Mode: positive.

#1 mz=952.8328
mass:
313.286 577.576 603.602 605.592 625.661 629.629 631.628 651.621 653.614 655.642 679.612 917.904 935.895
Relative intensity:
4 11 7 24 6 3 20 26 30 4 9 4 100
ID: Ion formula probably C61H110NO6+. Retention time: 1689 s.

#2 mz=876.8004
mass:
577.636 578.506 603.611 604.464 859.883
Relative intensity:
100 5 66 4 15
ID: Composition C55H106NO6+; not identified further. This scan alone may not settle the call. Retention time: 1690 s.

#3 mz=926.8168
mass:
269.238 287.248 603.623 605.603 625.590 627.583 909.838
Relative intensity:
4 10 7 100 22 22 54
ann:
- - - [C44H77+] [C43H77O2+] - -
ID: Ion formula probably C59H108NO6+. (p = 0.74). Retention time: 1691 s.

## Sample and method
Organism or sample type: Homo sapiens
Instrument: LTQ Velos ETD
Material: blood plasma
Method: LC-MS/MS lipidomics positive mode
Clinical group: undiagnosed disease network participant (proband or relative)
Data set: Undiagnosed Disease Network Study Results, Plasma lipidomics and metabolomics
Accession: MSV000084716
